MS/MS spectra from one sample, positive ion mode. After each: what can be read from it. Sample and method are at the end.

Scan(spectrum="S1", precursor_mz=520.3754, peak_mz=[348.3615,349.3640,366.3736,520.3736,184.0733,502.3608,155.0115,198.0513,367.3710,446.3361,348.4094,104.1063,95.0855,142.0265,503.3713,364.1719,95.1008,447.3271,307.1037,420.2345,351.3761,250.2482], rel_int=[1000,306,280,177,153,130,108,89,88,88,81,73,64,58,55,55,50,47,44,44,43,42], label=["C24H46N+","","C24H48NO+","C27H55NO6P+ (precursor)","","C27H53NO5P+","","C5H13NO5P+","","C24H49NO4P+","","C5H14NO+","C7H11+","C2H9NO4P+","","","","","","","",""])
Call: Probably LPE O-22:2, C27H54NO6P, as [M+H]+. Eluted at 490 s.

Scan(spectrum="S2", precursor_mz=475.2955, peak_mz=[251.0465,307.1098,363.1725,308.1129,252.0499,364.1761,419.2332,175.0166], rel_int=[1000,879,698,201,160,81,77,47], label=["","C16H20O4P+","C20H28O4P+","","","","C24H36O4P+",""])
Call: C28H44O4P+; most likely C28H43O4P as [M+H]+. No structure assigned. Likely class: Organic phosphoric acids and derivatives. Eluted at 486 s.
Structure candidates for C28H43O4P [M+H]+, most likely first: bis(2,4-ditert-butylphenyl) hydrogen phosphate, CC(C)(C)c1ccc(OP(=O)(O)Oc2ccc(C(C)(C)C)cc2C(C)(C)C)c(C(C)(C)C)c1 (0.30); bis(2,6-ditert-butylphenyl) hydrogen phosphate, CC(C)(C)c1cccc(C(C)(C)C)c1OP(=O)(O)Oc1c(C(C)(C)C)cccc1C(C)(C)C (0.07); CC(C)(C)CC(C)(C)c1ccc(OP(=O)(O)Oc2ccc(C(C)(C)CC(C)(C)C)cc2)cc1 (0.04); bis(3,5-ditert-butylphenyl) hydrogen phosphate, CC(C)(C)c1cc(OP(=O)(O)Oc2cc(C(C)(C)C)cc(C(C)(C)C)c2)cc(C(C)(C)C)c1 (0.03); something else (0.56)

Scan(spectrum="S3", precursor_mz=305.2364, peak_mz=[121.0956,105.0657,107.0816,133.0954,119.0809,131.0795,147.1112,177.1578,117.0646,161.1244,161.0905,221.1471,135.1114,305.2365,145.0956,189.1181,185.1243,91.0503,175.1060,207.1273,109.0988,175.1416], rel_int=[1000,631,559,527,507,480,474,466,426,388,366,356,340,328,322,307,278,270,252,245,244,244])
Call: No confident formula. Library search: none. Eluted at 520 s.

Scan(spectrum="S4", precursor_mz=808.5808, peak_mz=[184.0735,146.9815,808.5801,625.5154,749.5067,603.5336,626.5183,750.5096,627.5256,185.0762], rel_int=[1000,579,374,286,251,131,109,102,49,45], label=["","C2H5NaO4P+","C44H84NNaO8P+ (precursor)","","C41H75NaO8P+","C39H71O4+","","","",""])
Call: Best ion formula, uncertain: C44H84NNaO8P+. A better scan would help confirm this. Eluted at 512 s.

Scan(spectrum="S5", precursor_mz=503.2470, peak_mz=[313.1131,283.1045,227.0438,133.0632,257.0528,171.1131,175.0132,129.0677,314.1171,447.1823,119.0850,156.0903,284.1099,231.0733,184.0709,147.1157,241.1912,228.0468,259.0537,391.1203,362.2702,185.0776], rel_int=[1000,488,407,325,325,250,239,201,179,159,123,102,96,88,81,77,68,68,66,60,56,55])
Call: Precursor loses C4H8 to 447.1823. By mass alone: 147.1157 C11H15+, 119.0850 C9H11+. No confident formula. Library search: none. Eluted at 524 s.

Scan(spectrum="S6", precursor_mz=858.5638, peak_mz=[184.0692,675.5007,858.5631,799.4836,676.4980,800.4969,185.0737,603.5157,856.5571,855.5264,677.5108,824.5087,502.3241], rel_int=[1000,271,203,191,142,119,74,59,58,49,46,46,42], label=["","","","C44H73NaO9P+","","C44H74NaO9P+•","","","","","","",""])
Call: Best ion formula, uncertain: C47H82NNaO9P+. Eluted at 505 s.

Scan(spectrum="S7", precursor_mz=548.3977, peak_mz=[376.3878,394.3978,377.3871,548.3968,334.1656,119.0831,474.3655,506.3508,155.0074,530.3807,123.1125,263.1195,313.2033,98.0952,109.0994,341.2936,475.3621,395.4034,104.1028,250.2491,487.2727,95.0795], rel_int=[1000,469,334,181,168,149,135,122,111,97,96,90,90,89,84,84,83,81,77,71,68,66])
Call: Precursor loses C3H6 to 506.3508. By mass alone: 98.0952 C6H12N+. No confident formula. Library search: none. Eluted at 545 s.

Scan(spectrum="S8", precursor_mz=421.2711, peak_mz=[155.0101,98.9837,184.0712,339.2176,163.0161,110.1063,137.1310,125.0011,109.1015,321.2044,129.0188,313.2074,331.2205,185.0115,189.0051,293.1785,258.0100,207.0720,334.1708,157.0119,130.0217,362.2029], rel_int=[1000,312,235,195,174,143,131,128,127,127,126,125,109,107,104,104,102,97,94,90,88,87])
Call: Best ion formula, uncertain: C21H42O6P+. Eluted at 481 s.

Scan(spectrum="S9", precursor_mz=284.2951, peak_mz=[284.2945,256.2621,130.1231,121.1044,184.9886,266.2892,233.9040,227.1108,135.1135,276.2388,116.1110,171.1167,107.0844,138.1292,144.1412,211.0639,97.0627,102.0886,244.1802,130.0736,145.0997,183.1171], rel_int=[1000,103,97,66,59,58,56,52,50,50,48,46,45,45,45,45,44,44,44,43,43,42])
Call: Best ion formula, uncertain: C18H38NO+. Eluted at 536 s.

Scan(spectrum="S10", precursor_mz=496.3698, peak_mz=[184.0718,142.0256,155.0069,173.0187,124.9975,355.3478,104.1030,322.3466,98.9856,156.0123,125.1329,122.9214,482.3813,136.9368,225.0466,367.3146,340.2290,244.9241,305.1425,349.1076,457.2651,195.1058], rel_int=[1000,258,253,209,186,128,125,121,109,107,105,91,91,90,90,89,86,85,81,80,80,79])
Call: By mass alone: 125.1329 C9H17+. No confident formula. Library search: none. Eluted at 471 s.

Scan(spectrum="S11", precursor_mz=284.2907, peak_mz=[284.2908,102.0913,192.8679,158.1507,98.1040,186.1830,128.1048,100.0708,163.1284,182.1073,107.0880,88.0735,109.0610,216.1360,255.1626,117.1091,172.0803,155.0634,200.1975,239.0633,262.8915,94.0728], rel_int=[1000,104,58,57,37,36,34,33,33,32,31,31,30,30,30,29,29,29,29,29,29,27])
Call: No confident formula. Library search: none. Eluted at 552 s.

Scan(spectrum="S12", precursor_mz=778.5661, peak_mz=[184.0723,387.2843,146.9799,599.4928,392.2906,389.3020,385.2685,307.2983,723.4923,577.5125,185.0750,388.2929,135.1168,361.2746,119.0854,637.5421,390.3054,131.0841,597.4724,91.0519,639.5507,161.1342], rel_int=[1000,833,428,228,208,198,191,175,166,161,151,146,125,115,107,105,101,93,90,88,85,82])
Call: By mass alone: 135.1168 C10H15+, 131.0841 C10H11+, 119.0854 C9H11+. No confident formula. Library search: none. Eluted at 560 s.

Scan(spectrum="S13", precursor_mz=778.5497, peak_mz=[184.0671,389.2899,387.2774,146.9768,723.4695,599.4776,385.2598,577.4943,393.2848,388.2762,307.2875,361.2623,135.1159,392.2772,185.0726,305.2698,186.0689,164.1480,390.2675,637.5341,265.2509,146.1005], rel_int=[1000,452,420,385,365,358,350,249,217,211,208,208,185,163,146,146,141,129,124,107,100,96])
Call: By mass alone: 135.1159 C10H15+. No confident formula. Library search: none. Eluted at 498 s.

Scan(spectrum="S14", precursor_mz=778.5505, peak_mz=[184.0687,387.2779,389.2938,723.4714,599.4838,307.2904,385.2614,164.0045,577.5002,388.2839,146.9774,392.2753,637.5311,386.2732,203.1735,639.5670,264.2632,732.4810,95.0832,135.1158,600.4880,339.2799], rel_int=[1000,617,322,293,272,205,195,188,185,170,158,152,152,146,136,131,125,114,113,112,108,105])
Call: Precursor loses C2H8NO4P to 637.5311. By mass alone: 135.1158 C10H15+. No confident formula. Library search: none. Eluted at 497 s.

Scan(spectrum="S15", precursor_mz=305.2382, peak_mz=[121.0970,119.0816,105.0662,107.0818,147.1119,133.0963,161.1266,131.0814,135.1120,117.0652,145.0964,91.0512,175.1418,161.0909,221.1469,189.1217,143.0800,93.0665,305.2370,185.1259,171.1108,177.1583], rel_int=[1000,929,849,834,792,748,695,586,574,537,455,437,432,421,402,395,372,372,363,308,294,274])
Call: No confident formula. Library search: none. Eluted at 515 s.

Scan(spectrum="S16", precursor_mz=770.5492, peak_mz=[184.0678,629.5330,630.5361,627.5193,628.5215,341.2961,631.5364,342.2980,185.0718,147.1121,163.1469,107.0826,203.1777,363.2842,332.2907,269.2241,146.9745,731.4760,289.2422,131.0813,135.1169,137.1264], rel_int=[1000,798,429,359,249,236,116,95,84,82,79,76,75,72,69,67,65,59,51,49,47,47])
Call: By mass alone: 163.1469 C12H19+, 147.1121 C6H15N2O2+. No confident formula. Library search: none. Eluted at 502 s.

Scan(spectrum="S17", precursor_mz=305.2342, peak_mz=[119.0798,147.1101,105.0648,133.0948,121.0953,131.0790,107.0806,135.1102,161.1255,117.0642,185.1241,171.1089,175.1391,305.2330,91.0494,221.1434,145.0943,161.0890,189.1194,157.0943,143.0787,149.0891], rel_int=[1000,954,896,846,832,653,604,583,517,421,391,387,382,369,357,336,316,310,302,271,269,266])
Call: By mass alone: 105.0648 C3H9N2O2+. No confident formula. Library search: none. Eluted at 517 s.

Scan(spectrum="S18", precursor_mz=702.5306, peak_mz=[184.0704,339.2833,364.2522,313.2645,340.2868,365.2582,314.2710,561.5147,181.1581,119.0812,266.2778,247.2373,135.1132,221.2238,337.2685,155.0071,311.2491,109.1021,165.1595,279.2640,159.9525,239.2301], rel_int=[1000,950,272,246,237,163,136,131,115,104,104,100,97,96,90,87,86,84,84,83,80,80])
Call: No confident formula. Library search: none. Eluted at 524 s.

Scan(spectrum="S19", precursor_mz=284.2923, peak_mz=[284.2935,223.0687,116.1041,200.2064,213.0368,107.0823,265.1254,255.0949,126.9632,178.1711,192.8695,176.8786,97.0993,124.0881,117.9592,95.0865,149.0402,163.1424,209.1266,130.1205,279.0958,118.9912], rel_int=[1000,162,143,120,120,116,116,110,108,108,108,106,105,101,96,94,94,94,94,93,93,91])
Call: Best ion formula, uncertain: C18H38NO+. A better scan would help confirm this. Much of the strong signal is not assigned to this ion. Eluted at 537 s.

Scan(spectrum="S20", precursor_mz=525.2284, peak_mz=[525.2274,184.0692,341.2990,391.1572,350.3720,104.1045,249.1683,159.1390,217.1524,200.1370,291.1010,315.1261,470.4215,159.0613,339.2303,408.1564,125.0061,107.0834,155.1028,343.1294,229.0496,238.9247], rel_int=[1000,194,79,74,37,33,23,23,22,22,22,22,22,21,20,20,20,19,19,19,19,19], label=["C24H38NaO11+ (precursor)","","","","","","C12H25O5+","","","","","C11H23O10+","","C5H12NaO4+","C23H31O2+","","","","C7H16NaO2+","","C13H9O4+",""])
Call: Best ion formula, uncertain: C24H38NaO11+. Eluted at 523 s.

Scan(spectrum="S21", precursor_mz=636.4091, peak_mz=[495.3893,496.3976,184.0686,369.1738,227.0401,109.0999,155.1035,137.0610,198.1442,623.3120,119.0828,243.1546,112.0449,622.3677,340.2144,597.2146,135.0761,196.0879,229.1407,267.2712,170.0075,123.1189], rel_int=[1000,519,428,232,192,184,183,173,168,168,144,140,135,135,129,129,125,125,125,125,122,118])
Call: Precursor loses C2H8NO4P to 495.3893. By mass alone: 170.0075 C6H4NO5+, 109.0999 C8H13+. No confident formula. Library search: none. Eluted at 505 s.

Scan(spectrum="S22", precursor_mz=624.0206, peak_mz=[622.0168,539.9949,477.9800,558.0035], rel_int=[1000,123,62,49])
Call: Likely inorganic or metal-containing ion. Eluted at 505 s.

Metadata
Organism or sample type: Homo sapiens
Mass spectrometer: maXis
Preparation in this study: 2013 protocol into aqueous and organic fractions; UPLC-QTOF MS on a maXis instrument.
Sample: method: organic extract, maXis; material: gastrointestinal mucosal biopsy or stool
Study: Human dataset
Tags: Human, Gastrointestinal tract
